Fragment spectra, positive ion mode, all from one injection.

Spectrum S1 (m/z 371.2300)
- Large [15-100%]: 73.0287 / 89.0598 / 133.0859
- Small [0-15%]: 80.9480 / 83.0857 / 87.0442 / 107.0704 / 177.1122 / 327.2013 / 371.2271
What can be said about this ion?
[M+H]+ of C16H34O9; probably Octaethylene glycol, OCCOCCOCCOCCOCCOCCOCCOCCO or a near isomer. Observed at 4.6 min.
Peak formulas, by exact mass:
  371.2271: precursor
  327.2013: C14H31O8+ loss of C2H4O
  177.1122: C8H17O4+ loss of C8H18O5
  89.0598: C4H9O2+
  87.0442: C4H7O2+
  73.0287: C3H5O2+
Possible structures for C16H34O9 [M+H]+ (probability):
  Octaethylene glycol, OCCOCCOCCOCCOCCOCCOCCOCCO: 0.46
  not listed: 0.54

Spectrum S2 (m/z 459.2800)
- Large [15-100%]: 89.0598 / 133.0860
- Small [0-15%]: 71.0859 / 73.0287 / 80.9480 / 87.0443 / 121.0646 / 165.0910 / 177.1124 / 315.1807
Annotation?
Tentatively decaethylene glycol, OCCOCCOCCOCCOCCOCCOCCOCCOCCOCCO (C20H42O11, [M+H]+). Likely class: Organooxygen compounds. Observed at 4.8 min.
Peak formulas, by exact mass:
  177.1124: C8H17O4+
  89.0598: C4H9O2+
  87.0443: C4H7O2+
  73.0287: C3H5O2+
Possible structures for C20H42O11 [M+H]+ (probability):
  decaethylene glycol, OCCOCCOCCOCCOCCOCCOCCOCCOCCOCCO: 0.66
  not listed: 0.34

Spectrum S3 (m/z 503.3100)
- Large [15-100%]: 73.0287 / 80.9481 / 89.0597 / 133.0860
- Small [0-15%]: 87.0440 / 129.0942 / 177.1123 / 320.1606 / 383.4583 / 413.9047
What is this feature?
Low-mass fragments fit 89.0597 C4H9O2+, 87.0440 C4H7O2+, 73.0287 C3H5O2+. Commonly read as 89.0597 (polyethylene glycol unit), though other structures fit. Tentative formulas, best first: C28H43N2O6+ (score 0.16, explains 64%). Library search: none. Observed at 4.5 min.

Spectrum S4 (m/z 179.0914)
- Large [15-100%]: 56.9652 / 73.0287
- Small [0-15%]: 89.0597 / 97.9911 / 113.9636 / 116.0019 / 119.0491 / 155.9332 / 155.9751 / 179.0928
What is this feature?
Best ion formula, uncertain: C7H15O5+. Observed at 4.5 min.
Peak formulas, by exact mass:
  179.0928: precursor
  89.0597: C4H9O2+ loss of C3H6O3
  73.0287: C3H5O2+ loss of C4H10O3
Possible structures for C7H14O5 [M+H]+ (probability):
  2-[2-(2-hydroxyethoxy)ethoxy]ethyl formate, O=COCCOCCOCCO: 0.40
  not listed: 0.60

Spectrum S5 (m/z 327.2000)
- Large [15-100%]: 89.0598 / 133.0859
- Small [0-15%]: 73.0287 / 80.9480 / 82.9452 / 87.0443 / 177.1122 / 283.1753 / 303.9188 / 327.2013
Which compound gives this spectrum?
Likely heptaethylene glycol, OCCOCCOCCOCCOCCOCCOCCO (C14H30O8, [M+H]+). Likely class: Organooxygen compounds. Observed at 4.5 min.
Peak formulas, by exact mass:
  327.2013: precursor
  283.1753: C12H27O7+ loss of C2H4O
  177.1122: C8H17O4+ (*CCOCCOCCOCCO)
  89.0598: C4H9O2+ (*CCOCCO)
  87.0443: C4H7O2+
  73.0287: C3H5O2+
Possible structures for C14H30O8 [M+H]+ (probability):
  heptaethylene glycol, OCCOCCOCCOCCOCCOCCOCCO: 0.74
  not listed: 0.26

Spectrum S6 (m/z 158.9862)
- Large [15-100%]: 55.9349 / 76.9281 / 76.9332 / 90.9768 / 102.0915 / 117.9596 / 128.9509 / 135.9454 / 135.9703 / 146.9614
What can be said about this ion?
Reads as inorganic or metal-containing ion. Observed at 4.7 min.

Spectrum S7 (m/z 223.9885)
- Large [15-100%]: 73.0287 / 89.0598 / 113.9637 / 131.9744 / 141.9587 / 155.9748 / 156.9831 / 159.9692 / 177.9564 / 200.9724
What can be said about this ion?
Reads as inorganic or metal-containing ion. Observed at 4.6 min.

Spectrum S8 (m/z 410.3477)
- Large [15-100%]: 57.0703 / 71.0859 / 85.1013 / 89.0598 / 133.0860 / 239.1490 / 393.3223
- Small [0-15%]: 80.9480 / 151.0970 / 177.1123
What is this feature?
Tentatively 2-[2-[2-[2-(2-undecoxyethoxy)ethoxy]ethoxy]ethoxy]ethanol, CCCCCCCCCCCOCCOCCOCCOCCOCCO or a related isomer (C21H44O6, [M+NH4]+). Likely class: Organooxygen compounds. Observed at 4.7 min.
Peak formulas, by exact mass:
  393.3223: C21H45O6+ loss of NH3
  239.1490: C10H23O6+ loss of C11H25N
  151.0970: C6H15O4+
  85.1013: C6H13+
  71.0859: C5H11+
  57.0703: C4H9+
Possible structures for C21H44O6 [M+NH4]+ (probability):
  2-[2-[2-[2-(2-undecoxyethoxy)ethoxy]ethoxy]ethoxy]ethanol, CCCCCCCCCCCOCCOCCOCCOCCOCCO: 0.65
  CC(C)CCCCCCCCOCCOCCOCCOCCOCCO: 0.05
  not listed: 0.30

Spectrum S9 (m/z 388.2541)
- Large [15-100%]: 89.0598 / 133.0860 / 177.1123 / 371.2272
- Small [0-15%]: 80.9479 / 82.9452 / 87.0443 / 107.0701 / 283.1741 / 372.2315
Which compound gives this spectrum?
Likely Octaethylene glycol, OCCOCCOCCOCCOCCOCCOCCOCCO (C16H34O9, [M+NH4]+). Likely class: Organooxygen compounds. Observed at 4.5 min.
Peak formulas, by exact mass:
  371.2272: C16H35O9+ loss of NH3
  177.1123: C8H17O4+ (*CCOCCOCCOCCO)
  89.0598: C4H9O2+ (*CCOCCO)
  87.0443: C4H7O2+
Possible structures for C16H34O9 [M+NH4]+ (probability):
  Octaethylene glycol, OCCOCCOCCOCCOCCOCCOCCOCCO: 0.90
  not listed: 0.10

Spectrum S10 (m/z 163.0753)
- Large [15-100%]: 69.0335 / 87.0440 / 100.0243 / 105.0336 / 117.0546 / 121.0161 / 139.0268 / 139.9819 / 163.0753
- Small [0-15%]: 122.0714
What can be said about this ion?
Best ion formula, uncertain: C10H11O2+. May be an in-source fragment. Observed at 4.6 min.
Peak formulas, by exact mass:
  163.0753: precursor
  105.0336: C7H5O+ loss of C3H6O
  87.0440: C4H7O2+ loss of C6H4
  69.0335: C4H5O+ loss of C6H6O

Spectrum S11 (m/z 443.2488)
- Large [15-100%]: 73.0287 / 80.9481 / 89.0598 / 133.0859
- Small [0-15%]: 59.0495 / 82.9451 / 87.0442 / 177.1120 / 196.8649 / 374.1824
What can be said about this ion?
Likely formula C19H38O11 ([M+H]+, ion C19H39O11+). Observed at 4.6 min.
Peak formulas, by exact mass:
  177.1120: C8H17O4+
  89.0598: C4H9O2+
  87.0442: C4H7O2+
  73.0287: C3H5O2+
Possible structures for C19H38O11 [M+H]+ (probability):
  O=COCCOCCOCCOCCOCCOCCOCCOCCOCCO (in silico): 0.17
  O=C(O)CCOCCOCCOCCOCCOCCOCCOCCOCCO: 0.05
  not listed: 0.78

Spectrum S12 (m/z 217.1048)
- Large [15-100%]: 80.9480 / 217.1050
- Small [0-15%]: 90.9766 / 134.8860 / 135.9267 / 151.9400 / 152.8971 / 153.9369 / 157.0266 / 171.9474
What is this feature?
Reads as inorganic or metal-containing ion. Observed at 4.5 min.

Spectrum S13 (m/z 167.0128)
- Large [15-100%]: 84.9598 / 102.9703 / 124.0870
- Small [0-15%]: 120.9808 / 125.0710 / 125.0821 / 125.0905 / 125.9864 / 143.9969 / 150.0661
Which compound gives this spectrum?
Probably not a sample metabolite as such: calcium adduct ion, CaC5H7N2O2+. Observed at 4.7 min.

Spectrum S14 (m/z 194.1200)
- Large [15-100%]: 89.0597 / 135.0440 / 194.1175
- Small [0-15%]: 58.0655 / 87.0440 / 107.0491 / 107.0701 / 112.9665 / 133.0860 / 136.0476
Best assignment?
Likely formula C11H15NO2 ([M+H]+, ion C11H16NO2+). Observed at 4.7 min.
Peak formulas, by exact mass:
  194.1175: precursor
  135.0440: C8H7O2+ loss of C3H9N
  107.0491: C7H7O+ loss of C4H9NO
  87.0440: C4H7O2+ loss of C7H9N
  58.0655: C3H8N+ loss of C8H8O2
Possible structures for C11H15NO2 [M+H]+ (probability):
  Butyl 4-aminobenzoate, CCCCOC(=O)c1ccc(N)cc1: 0.20
  pentyl pyridine-4-carboxylate, CCCCCOC(=O)c1ccncc1: 0.04
  not listed: 0.76

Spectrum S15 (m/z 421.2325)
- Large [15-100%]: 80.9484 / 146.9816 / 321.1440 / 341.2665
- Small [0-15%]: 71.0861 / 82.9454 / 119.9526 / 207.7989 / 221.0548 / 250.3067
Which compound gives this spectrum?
Precursor loses HPO3 to 341.2665. Low-mass fragments fit 71.0861 C5H11+. Formula: undetermined. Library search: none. Observed at 4.6 min.

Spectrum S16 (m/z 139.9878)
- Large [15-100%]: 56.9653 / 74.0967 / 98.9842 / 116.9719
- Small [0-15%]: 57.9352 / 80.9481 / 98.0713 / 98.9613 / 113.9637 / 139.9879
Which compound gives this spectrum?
Reads as inorganic or metal-containing ion. Observed at 4.6 min.

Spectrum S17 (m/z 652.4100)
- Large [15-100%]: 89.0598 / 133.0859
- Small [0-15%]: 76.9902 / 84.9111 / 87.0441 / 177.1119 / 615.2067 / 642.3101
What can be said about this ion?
Likely HO-PEG14-OH, OCCOCCOCCOCCOCCOCCOCCOCCOCCOCCOCCOCCOCCOCCO (C28H58O15, [M+NH4]+). Likely class: Organooxygen compounds. Observed at 4.5 min.
Peak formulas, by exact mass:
  177.1119: C8H17O4+ (*CCOCCOCCOCCO)
  89.0598: C4H9O2+ (*CCOCCO)
  87.0441: C4H7O2+
Possible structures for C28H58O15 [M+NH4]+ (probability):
  HO-PEG14-OH, OCCOCCOCCOCCOCCOCCOCCOCCOCCOCCOCCOCCOCCOCCO: 0.85
  not listed: 0.15

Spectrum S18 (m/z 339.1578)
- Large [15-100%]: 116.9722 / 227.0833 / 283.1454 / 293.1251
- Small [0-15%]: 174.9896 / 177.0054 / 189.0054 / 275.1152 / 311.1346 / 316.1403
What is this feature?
Formula: undetermined. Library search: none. Observed at 4.7 min.

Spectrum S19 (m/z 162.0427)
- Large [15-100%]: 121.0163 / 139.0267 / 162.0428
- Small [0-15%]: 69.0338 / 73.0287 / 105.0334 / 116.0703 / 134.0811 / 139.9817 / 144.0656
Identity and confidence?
Probably not a sample metabolite as such: calcium adduct ion, CaC2H10N4O2+. Observed at 4.7 min.

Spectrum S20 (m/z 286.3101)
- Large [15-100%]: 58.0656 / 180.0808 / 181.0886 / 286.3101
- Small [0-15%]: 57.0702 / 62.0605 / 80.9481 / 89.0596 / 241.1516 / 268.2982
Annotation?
Best ion formula, uncertain: C18H40NO+. Observed at 4.7 min.

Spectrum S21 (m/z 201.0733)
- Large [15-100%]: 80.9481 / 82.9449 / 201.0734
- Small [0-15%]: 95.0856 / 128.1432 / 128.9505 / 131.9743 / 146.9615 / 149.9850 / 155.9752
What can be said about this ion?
Reads as inorganic or metal-containing ion. Observed at 4.7 min.

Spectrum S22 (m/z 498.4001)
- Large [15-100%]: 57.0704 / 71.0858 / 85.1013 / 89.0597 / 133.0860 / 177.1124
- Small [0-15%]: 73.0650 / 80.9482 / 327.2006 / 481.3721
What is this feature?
Tentatively CCCCCCCCCCCOCCOCCOCCOCCOCCOCCOCCO or a related isomer (C25H52O8, [M+NH4]+). Likely class: Organooxygen compounds. Observed at 4.6 min.
Peak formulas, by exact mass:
  481.3721: C25H53O8+ loss of NH3
  327.2006: C14H31O8+ loss of C11H25N
  177.1124: C8H17O4+
  89.0597: C4H9O2+
  85.1013: C6H13+
  73.0650: C4H9O+
  71.0858: C5H11+
  57.0704: C4H9+
Possible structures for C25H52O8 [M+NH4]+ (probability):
  CCCCCCCCCCCOCCOCCOCCOCCOCCOCCOCCO: 0.70
  not listed: 0.30

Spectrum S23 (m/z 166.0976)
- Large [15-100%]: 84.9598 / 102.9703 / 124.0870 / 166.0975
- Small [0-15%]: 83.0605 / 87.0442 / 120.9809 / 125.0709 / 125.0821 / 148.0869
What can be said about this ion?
Best ion formula, uncertain: C8H12N3O+. Observed at 4.8 min.
Peak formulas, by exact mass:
  166.0975: precursor
  148.0869: C8H10N3+ loss of H2O
  125.0709: C6H9N2O+ loss of C2H3N
  124.0870: C6H10N3+ loss of C2H2O
  83.0605: C4H7N2+ loss of C4H5NO
Possible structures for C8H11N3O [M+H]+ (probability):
  N-(4,6-dimethylpyrimidin-2-yl)acetamide, CC(=O)Nc1nc(C)cc(C)n1: 0.04
  1-(4,6-dimethyl-1,3,5-triazin-2-yl)propan-2-one, CC(=O)Cc1nc(C)nc(C)n1: 0.03
  N-(2,6-dimethylpyrimidin-4-yl)acetamide, CC(=O)Nc1cc(C)nc(C)n1 (in silico): 0.03
  not listed: 0.90

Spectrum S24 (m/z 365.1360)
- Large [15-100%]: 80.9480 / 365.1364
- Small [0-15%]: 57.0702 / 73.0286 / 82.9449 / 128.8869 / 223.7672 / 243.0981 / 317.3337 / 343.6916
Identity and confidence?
Best ion formula, uncertain: C20H22NaO5+. This scan alone may not settle the call. Observed at 4.6 min.

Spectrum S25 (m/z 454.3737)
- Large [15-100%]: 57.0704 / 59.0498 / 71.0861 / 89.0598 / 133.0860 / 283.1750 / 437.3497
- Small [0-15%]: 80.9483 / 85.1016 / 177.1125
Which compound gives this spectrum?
Tentatively CCCCCCCCCCCOCCOCCOCCOCCOCCOCCO or a related isomer (C23H48O7, [M+NH4]+). Likely class: Organooxygen compounds. Observed at 4.7 min.
Peak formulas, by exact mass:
  283.1750: C12H27O7+ loss of C11H25N
  177.1125: C8H17O4+
  89.0598: C4H9O2+
  85.1016: C6H13+
  71.0861: C5H11+
  59.0498: C3H7O+
  57.0704: C4H9+
Possible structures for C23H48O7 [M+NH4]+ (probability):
  CCCCCCCCCCCOCCOCCOCCOCCOCCOCCO: 0.67
  not listed: 0.33

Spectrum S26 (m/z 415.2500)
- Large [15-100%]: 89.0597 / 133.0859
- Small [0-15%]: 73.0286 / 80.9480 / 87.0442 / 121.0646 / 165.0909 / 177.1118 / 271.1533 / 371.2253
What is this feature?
Tentative formulas, best first: C22H39O5S+ (score 0.69, explains 92%). Assuming C22H39O5S+: assigned ions: 271.1533 C14H23O5+, 165.0909 C10H13O2+, 121.0646 C8H9O+, 87.0442 C4H7O2+, 73.0286 C3H5O2+. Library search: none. Observed at 4.8 min.

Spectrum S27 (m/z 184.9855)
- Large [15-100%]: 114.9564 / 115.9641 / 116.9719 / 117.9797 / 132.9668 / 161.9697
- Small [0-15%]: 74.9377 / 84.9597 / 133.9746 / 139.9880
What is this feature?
Reads as inorganic or metal-containing ion. Observed at 4.7 min.

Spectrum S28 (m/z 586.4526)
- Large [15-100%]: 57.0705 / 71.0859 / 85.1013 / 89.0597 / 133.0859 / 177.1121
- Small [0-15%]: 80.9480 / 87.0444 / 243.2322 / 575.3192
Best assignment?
Tentatively CCCCCCCCCCCOCCOCCOCCOCCOCCOCCOCCOCCOCCO or a related isomer (C29H60O10, [M+NH4]+). Likely class: Organooxygen compounds. Observed at 4.6 min.
Peak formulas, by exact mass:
  243.2322: C15H31O2+
  177.1121: C8H17O4+
  89.0597: C4H9O2+
  85.1013: C6H13+
  71.0859: C5H11+
  57.0705: C4H9+
Possible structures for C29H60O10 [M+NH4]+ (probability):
  CCCCCCCCCCCOCCOCCOCCOCCOCCOCCOCCOCCOCCO: 0.53
  not listed: 0.47

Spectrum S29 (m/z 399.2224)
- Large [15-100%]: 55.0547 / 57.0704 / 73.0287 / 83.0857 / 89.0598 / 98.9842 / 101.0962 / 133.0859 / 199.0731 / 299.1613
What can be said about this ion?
Likely formula C17H34O10 ([M+H]+, ion C17H35O10+). This scan alone may not settle the call. Observed at 4.5 min.
Peak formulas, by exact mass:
  101.0962: C6H13O+
  89.0598: C4H9O2+
  83.0857: C6H11+
  73.0287: C3H5O2+
  57.0704: C4H9+
  55.0547: C4H7+

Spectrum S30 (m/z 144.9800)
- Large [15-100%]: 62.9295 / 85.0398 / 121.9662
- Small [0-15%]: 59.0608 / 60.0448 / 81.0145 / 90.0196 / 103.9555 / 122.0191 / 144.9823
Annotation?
Formula: undetermined. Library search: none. Observed at 4.6 min.

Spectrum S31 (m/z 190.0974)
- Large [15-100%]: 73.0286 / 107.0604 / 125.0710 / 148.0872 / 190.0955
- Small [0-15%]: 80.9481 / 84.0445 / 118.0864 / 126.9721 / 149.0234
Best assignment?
Precursor loses C2H2O to 148.0872. Low-mass fragments fit 107.0604 C6H7N2+, 84.0445 C4H6NO+. Commonly read as 84.0445 (glutamate or glutamine fragment), though other structures fit. Formula: undetermined. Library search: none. Observed at 4.9 min.

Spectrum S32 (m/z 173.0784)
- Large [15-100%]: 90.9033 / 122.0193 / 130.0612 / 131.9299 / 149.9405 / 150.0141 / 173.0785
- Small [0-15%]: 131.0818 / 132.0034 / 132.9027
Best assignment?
Best ion formula, uncertain: C6H14NaO4+. This scan alone may not settle the call. Much of the strong signal is not assigned to this ion. Observed at 4.5 min.

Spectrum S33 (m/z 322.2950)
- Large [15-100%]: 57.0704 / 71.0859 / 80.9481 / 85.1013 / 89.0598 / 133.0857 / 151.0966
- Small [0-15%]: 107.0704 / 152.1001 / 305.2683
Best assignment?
[M+NH4]+ of C17H36O4; probably 2-[2-(2-undecoxyethoxy)ethoxy]ethanol, CCCCCCCCCCCOCCOCCOCCO or a near isomer. Likely class: Organooxygen compounds. Observed at 4.7 min.
Peak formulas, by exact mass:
  305.2683: C17H37O4+ loss of NH3
  151.0966: C6H15O4+ loss of C11H25N
  85.1013: C6H13+
  71.0859: C5H11+
  57.0704: C4H9+
Possible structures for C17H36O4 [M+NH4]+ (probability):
  2-[2-(2-undecoxyethoxy)ethoxy]ethanol, CCCCCCCCCCCOCCOCCOCCO: 0.72
  not listed: 0.28

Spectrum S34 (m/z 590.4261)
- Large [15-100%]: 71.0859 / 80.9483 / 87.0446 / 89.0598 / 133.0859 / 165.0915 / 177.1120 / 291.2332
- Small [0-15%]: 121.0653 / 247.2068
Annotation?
Tentatively CCCCCCCCCc1ccc(OCCOCCOCCOCCOCCOCCOCCOCCO)cc1 or a related isomer (C31H56O9, [M+NH4]+). Likely class: Phenol ethers. Observed at 4.8 min.
Peak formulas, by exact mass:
  291.2332: C19H31O2+
  247.2068: C17H27O+
  165.0915: C10H13O2+
  121.0653: C8H9O+
  87.0446: C4H7O2+
  71.0859: C5H11+
Possible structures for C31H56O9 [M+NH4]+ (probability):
  CCCCCCCCCc1ccc(OCCOCCOCCOCCOCCOCCOCCOCCO)cc1: 0.42
  CCCCCCC(C)(C)c1ccc(OCCOCCOCCOCCOCCOCCOCCOCCO)cc1: 0.07
  CCC(C)CCC(CC)c1ccc(OCCOCCOCCOCCOCCOCCOCCOCCO)cc1: 0.03
  not listed: 0.48

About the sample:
Source given for the study: environmental samples
Acquired on: Q Exactive
Preparation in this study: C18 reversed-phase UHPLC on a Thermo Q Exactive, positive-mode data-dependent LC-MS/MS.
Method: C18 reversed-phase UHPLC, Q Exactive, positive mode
Project: EMP 500 Metabolomics
MassIVE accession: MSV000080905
